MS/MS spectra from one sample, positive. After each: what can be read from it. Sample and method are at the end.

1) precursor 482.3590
>33%: [184.0725 [C5H15NO4P+], 313.2742 [C19H37O3+]]
8-33%: [98.9848 [H4O4P+], 104.1073 [C5H14NO+], 125.0006 [C2H6O4P+], 148.9964, 155.0126, 165.0910 [C10H13O2+], 166.0939, 335.2579 [C21H35O3+]]
<8%: [86.0982, 239.2394, 314.2783, 482.3592 [precursor]]
Tentatively the lipid PC O-16:0 (C24H52NO6P, [M+H]+). Eluted at 465 s.

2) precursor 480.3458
>33%: [104.1082, 165.0901 [C10H13O2+], 184.0728 [C5H15NO4P+]]
8-33%: [125.0000 [C2H6O4P+], 137.0958 [C9H13O+], 166.0935, 181.0258 [C5H10O5P+], 205.1248, 240.0973, 335.2567 [C21H35O3+], 480.3447 [precursor]]
<8%: [86.0817, 86.0962 [C5H12N+], 443.3520]
Tentative composition C24H51NO6P+. This scan alone may not settle the call. Eluted at 466 s.

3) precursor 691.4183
>33%: [257.1507 [C15H22NaO2+], 357.2022 [C20H30NaO4+]]
8-33%: [123.0390, 258.1548, 358.2096]
<8%: [121.1004 [C9H13+], 164.1091, 269.1741 [C15H25O4+], 298.1786, 337.2027, 353.2900, 540.0060, 602.0146, 647.9907]
Tentative composition C40H60NaO8+. Class: Prenol lipids. Eluted at 466 s.

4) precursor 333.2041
>33%: [119.0858 [C9H11+]]
8-33%: [91.0543 [C7H7+], 103.0561, 117.0702 [C9H9+], 120.0917, 212.2374]
<8%: [95.0874, 145.0975, 213.2442, 224.1093, 233.0698, 276.0421, 277.8289]
Ion C18H30NaO4+, likely [M+Na]+ of C18H30O4; structure open. Eluted at 468 s.

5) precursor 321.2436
>33%: [151.1125 [C10H15O+], 179.1445]
8-33%: [109.0681, 152.1128]
<8%: [109.1047, 122.0732, 123.0835, 135.0846, 165.1228, 201.1659, 321.2404 [precursor]]
Composition C20H33O3+; not identified further. This scan alone may not settle the call. Eluted at 469 s.

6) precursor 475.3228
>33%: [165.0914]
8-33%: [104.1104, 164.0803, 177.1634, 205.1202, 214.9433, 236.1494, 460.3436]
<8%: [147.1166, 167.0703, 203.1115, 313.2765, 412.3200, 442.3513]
By mass alone: 165.0914 C10H13O2+, 147.1166 C11H15+. Eluted at 475 s.

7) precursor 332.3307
>33%: [91.0551 [C7H7+], 240.2676 [C16H34N+ (loss of C7H8)], 332.3306 [precursor]]
8-33%: [241.2722]
<8%: [92.0590]
[M]+ of C23H42N; a weak lead is dodecyl-[(4-ethylphenyl)methyl]-dimethylazanium, CCCCCCCCCCCC[N+](C)(C)Cc1ccc(CC)cc1 or something close to it. This scan alone may not settle the call. Eluted at 480 s.
Ranked candidates for C23H42N [M]+: dodecyl-[(4-ethylphenyl)methyl]-dimethylazanium, CCCCCCCCCCCC[N+](C)(C)Cc1ccc(CC)cc1 54%; something else 46%

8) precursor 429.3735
>33%: [149.0967 [C10H13O+], 189.1273 [C13H17O+]]
8-33%: [95.0872, 107.0858 [C8H11+], 119.0885, 121.0995, 147.1135, 149.1312, 161.1322 [C12H17+], 174.1077, 175.1115 [C12H15O+], 189.1623, 201.1607, 203.1438 [C14H19O+]]
Tentative composition C29H49O2+. Eluted at 481 s.

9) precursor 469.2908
>33%: [98.9849 [H4O4P+], 155.0107 [C3H8O5P+]]
8-33%: [147.1178, 150.0970, 161.1330 [C12H17+], 175.1104, 177.1635 [C13H21+], 189.1266 [C13H17O+], 189.1612, 201.1614, 205.1531, 409.3401]
<8%: [135.1160 [C10H15+], 176.1508]
Tentatively the lipid LPG O-16:1 (C22H45O8P, [M+H]+). This scan alone may not settle the call. Eluted at 482 s.

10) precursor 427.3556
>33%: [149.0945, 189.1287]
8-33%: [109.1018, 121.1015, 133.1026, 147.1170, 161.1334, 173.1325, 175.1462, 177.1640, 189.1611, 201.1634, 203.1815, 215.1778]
Tentative composition C29H47O2+. This scan alone may not settle the call. Eluted at 483 s.

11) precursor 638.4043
>33%: [134.0597 [C8H8NO+], 152.0699 [C8H10NO2+]]
8-33%: [153.0769, 201.1253, 205.1595 [C14H21O+], 213.1312, 602.0195, 638.4053 [precursor]]
<8%: [135.0642, 173.1333 [C13H17+], 207.1047, 217.0541, 225.1510, 393.2735]
[M+H]+ of C38H55NO7; a weak lead is CNc1ccccc1C(=O)OC1CC2(C)C(O)CC3(C)C(C(=O)CC4C5(C)CCC(O)C(C)(CO)C5CCC43C)C2CC1(C)C=O or something close to it. Class: Prenol lipids. Eluted at 484 s.
Ranked candidates for C38H55NO7 [M+H]+: CNc1ccccc1C(=O)OC1CC2(C)C(O)CC3(C)C(C(=O)CC4C5(C)CCC(O)C(C)(CO)C5CCC43C)C2CC1(C)C=O 25%; CNc1ccccc1C(=O)OC1CC2(C)C(O)CC3(C)C4(C)CCC5C(C)(CO)C(O)CCC5(C)C4CC4OC43C2CC1(C)C=O 18%; something else 57%

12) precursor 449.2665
>33%: [337.2743 [C21H37O3+]]
8-33%: [95.0858 [C7H11+], 109.1021 [C8H13+], 112.9997 [CH6O4P+], 169.0264 [C4H10O5P+], 338.2773]
<8%: [107.0864 [C8H11+], 123.1161 [C9H15+], 133.0997, 147.1152, 161.1330 [C12H17+], 163.1472 [C12H19+], 263.2379 [C18H31O+], 280.2956]
[M+H]+ of C22H41O7P; a weak lead is CCCCCC=CCC=CCCCCCCCC(=O)OCC(O)COP(=O)(O)OC or something close to it. Class: Glycerophospholipids. Eluted at 489 s.
Ranked candidates for C22H41O7P [M+H]+: CCCCCC=CCC=CCCCCCCCC(=O)OCC(O)COP(=O)(O)OC 28%; CCCCCC=CCC=CCCCCCCCC(=O)OC(CO)COP(=O)(O)OC (in silico) 5%; something else 67%

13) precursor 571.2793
>33%: [192.1011 [C11H14NO2+], 201.0554 [C12H9O3+], 310.1419 [C16H22O6+•], 373.1080 [C23H17O5+], 486.1884]
8-33%: [112.0753 [C6H10NO+], 225.0547 [C14H9O3+], 255.0645 [C15H11O4+], 336.1603 [C21H22NO3+], 338.1371 [C20H20NO4+], 345.1105 [C22H17O4+], 401.0969, 458.1962 [C28H28NO5+], 487.1935]
Composition C34H39N2O6+; not identified further. Class: Benzodioxoles. Eluted at 493 s.

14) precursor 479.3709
>33%: [149.0959 [C10H13O+], 165.0913 [C10H13O2+]]
8-33%: [150.0995, 155.0102, 166.0965, 203.1039, 205.1216 [C13H17O2+], 231.1353, 239.1325, 257.1400, 275.1539]
<8%: [137.1311, 175.1085, 179.1079]
Ion C29H51O5+, likely [M+H]+ of C29H50O5; structure open. Eluted at 496 s.
Ranked candidates for C29H50O5 [M+H]+: Cc1c(C)c2c(c(C)c1O)CCC(C)(CCCC(C)CCCC(C)(O)CCC(O)C(C)(C)O)O2 41%; Cc1c(C)c2c(c(C)c1O)CCC(C)(CCCC(CO)CCCC(CO)CCCC(C)CO)O2 14%; CCC(O)C(O)CCC(C)(O)CCCC(C)CCCC1(C)CCc2c(C)c(O)c(C)c(C)c2O1 6%; something else 39%

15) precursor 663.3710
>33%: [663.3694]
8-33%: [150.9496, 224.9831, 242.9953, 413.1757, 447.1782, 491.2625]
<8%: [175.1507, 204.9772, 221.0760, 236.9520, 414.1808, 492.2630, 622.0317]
Tentative composition C34H56NaO11+. This spectrum alone may not be enough to confirm it. Eluted at 498 s.

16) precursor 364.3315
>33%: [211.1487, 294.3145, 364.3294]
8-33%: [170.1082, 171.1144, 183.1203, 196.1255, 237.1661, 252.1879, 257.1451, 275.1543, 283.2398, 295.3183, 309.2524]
No annotation. Eluted at 499 s.

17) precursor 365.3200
>33%: [170.1082 [C13H14+•], 196.1228, 211.1482 [C16H19+], 252.1862 [C19H24+•], 283.2405 [C21H31+ (loss of C6H10)], 294.3164]
8-33%: [143.0863 [C11H11+], 155.0840, 169.1006 [C13H13+], 171.1175 [C13H15+], 183.1188, 184.1240 [C14H16+•], 295.3165, 365.3232 [precursor]]
Tentative composition C27H41+. This scan alone may not settle the call. Eluted at 500 s.

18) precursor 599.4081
>33%: [165.0904 [C10H13O2+], 221.1542 [C14H21O2+]]
8-33%: [147.0814 [C10H11O+], 157.1000, 166.0957, 203.1426 [C14H19O+], 222.1569, 247.1698 [C16H23O2+], 287.2018 [C19H27O2+], 599.4083 [precursor]]
<8%: [171.1168 [C13H15+], 185.1320 [C14H17+], 211.1463, 419.2928 [C29H39O2+]]
Tentative composition C40H55O4+. Class: Prenol lipids. Eluted at 503 s.

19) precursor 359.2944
>33%: [95.0864 [C7H11+], 107.0854 [C8H11+], 109.1020 [C8H13+], 121.1013 [C9H13+], 135.1170 [C10H15+], 149.1329 [C11H17+], 163.1490 [C12H19+], 189.1627 [C14H21+], 359.2927 [precursor]]
8-33%: [133.1016 [C10H13+], 147.1162 [C11H15+], 161.1319 [C12H17+], 177.1287, 195.1397]
[M+H-H2O]+ of C24H40O3; a weak lead is Lithocholic acid, CC(CCC(=O)O)C1CCC2C3CCC4CC(O)CCC4(C)C3CCC12C or something close to it. Class: Steroids and steroid derivatives. Eluted at 504 s.
Ranked candidates for C24H40O3 [M+H-H2O]+: Lithocholic acid, CC(CCC(=O)O)C1CCC2C3CCC4CC(O)CCC4(C)C3CCC12C 48%; CC(CCC(=O)O)C1CCC2C3CCC4CCCC(O)C4(C)C3CCC12C 4%; CC(CCC1CCC2C3CCC4CC(O)CCC4(C)C3CCC12C)C(=O)O 3%; something else 45%

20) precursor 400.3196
>33%: [95.0860 [C7H11+], 107.0859 [C8H11+], 109.1008 [C8H13+], 121.1008 [C9H13+], 135.1167 [C10H15+], 149.1325 [C11H17+], 161.1316 [C12H17+], 163.1479 [C12H19+], 195.1379 [C12H19O2+], 359.2943 [C24H39O2+ (loss of C2H3N)]]
8-33%: [123.1169 [C9H15+], 189.1636 [C14H21+], 249.1847 [C16H25O2+], 323.2712]
Composition C26H42NO2+; not identified further. Class: Steroids and steroid derivatives. This scan alone may not settle the call. Eluted at 504 s.

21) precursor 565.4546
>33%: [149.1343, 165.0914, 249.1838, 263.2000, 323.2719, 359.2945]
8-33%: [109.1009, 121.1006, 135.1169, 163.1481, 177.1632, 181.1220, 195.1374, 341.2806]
By mass alone: 165.0914 C10H13O2+, 163.1481 C12H19+, 135.1169 C10H15+, 121.1006 C9H13+, 109.1009 C8H13+. Eluted at 505 s.

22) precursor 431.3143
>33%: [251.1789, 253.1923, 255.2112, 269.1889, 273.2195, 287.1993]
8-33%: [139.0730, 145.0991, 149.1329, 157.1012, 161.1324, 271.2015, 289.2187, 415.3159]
Tentative composition C27H43O4+. Eluted at 505 s.

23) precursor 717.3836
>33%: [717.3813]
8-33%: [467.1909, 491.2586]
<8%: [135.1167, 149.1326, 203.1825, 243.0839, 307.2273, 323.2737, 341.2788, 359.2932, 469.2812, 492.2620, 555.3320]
Neutral losses: C6H10O5 to 555.3320. By mass alone: 149.1326 C11H17+, 135.1167 C10H15+. Eluted at 506 s.

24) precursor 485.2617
>33%: [148.9982 [C2H7NaO4P+], 337.2763]
8-33%: [187.0358, 321.2738, 338.2722, 485.2617 [precursor]]
<8%: [121.1045, 145.1040, 161.1337, 189.1611, 223.0301, 263.2321, 322.2827, 483.3373]
Ion C23H43NaO7P+, likely [M+Na]+ of C23H43O7P; structure open. This scan alone may not settle the call. Eluted at 512 s.
Ranked candidates for C23H43O7P [M+Na]+: CCCCCC=CCC=CCCCCCCCC(=O)OCC(O)COP(=O)(O)OCC 21%; CCCCCC=CCC=CCCCCCCCC(=O)OCC(O)COP(=O)(OC)OC (in silico) 5%; something else 74%

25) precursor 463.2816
>33%: [337.2729 [C21H37O3+]]
8-33%: [95.0867, 98.9832 [H4O4P+], 109.1010 [C8H13+], 127.0150 [C2H8O4P+], 155.0112 [C3H8O5P+], 183.0408 [C5H12O5P+], 338.2768]
<8%: [121.1000, 123.1166 [C9H15+], 137.1311, 175.1473 [C13H19+], 201.0525 [C5H14O6P+], 263.2376 [C18H31O+]]
[M+H]+ of C23H43O7P; a weak lead is CCCCCC=CCC=CCCCCCCCC(=O)OCC(O)COP(=O)(O)OCC or something close to it. Class: Glycerophospholipids. Eluted at 515 s.
Ranked candidates for C23H43O7P [M+H]+: CCCCCC=CCC=CCCCCCCCC(=O)OCC(O)COP(=O)(O)OCC 27%; CCCCCC=CCC=CCCCCCCCC(=O)OC(CO)COP(=O)(O)OCC (in silico) 5%; something else 68%

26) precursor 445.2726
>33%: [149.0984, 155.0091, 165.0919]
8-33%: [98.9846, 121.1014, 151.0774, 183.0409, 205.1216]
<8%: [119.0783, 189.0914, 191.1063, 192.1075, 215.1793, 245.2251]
Tentative composition C23H42O6P+. Another ion of the same compound would help confirm this. Eluted at 515 s.

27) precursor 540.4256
>33%: [283.2630 [C18H35O2+], 340.3207 [C21H42NO2+]]
8-33%: [102.0902, 123.1169 [C9H15+], 341.3252, 540.4283 [precursor]]
<8%: [81.0694, 123.0946, 124.1210, 284.2672, 300.2890 [C18H38NO2+], 342.3241, 366.3359 [C23H44NO2+], 367.3163]
Ion C31H58NO6+, likely [M+H]+ of C31H57NO6; structure open. Class: Fatty Acyls. Eluted at 515 s.
Ranked candidates for C31H57NO6 [M+H]+: CCCCCCCCCCCCCCCC(=O)OCCN1C(C)(C)CC(OC(=O)CCC(=O)O)CC1(C)C (in silico) 23%; something else 77%

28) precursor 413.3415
>33%: [151.0744 [C9H11O2+], 191.1054]
8-33%: [149.0965 [C10H13O+], 152.0800, 173.1339, 177.0918 [C11H13O2+], 205.1229 [C13H17O2+], 228.9738]
<8%: [93.0637, 105.0698 [C8H9+], 137.0553, 139.0770, 174.0973, 175.0798]
Ion C28H45O2+, likely [M+H]+ of C28H44O2; structure open. This scan alone may not settle the call. Eluted at 518 s.
Ranked candidates for C28H44O2 [M+H]+: CC(C)=CCCC(C)CCCC(C)=CCCC1(C)CCc2cc(O)c(C)c(C)c2O1 16%; CC(=CCCC1(C)CCc2c(C)c(O)cc(C)c2O1)CCC=C(C)CCCC(C)C 4%; something else 80%

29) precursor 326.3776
>33%: [186.2215 [C12H28N+], 326.3772 [precursor]]
<8%: [184.2054 [C12H26N+], 187.2237]
[M]+ of C22H48N; probably Didecyl-dimethylammonium, CCCCCCCCCC[N+](C)(C)CCCCCCCCCC or a near isomer. Class: Organonitrogen compounds. Eluted at 519 s.
Ranked candidates for C22H48N [M]+: Didecyl-dimethylammonium, CCCCCCCCCC[N+](C)(C)CCCCCCCCCC 74%; something else 26%

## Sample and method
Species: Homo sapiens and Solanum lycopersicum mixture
Instrument: maXis
Material: mixture of human serum (NIST SRM 1950), human fecal extracts and tomato seedling extract
Extract: 70/30 methanol/water, SPE Oasis HLB
Serum percent: 0
Project: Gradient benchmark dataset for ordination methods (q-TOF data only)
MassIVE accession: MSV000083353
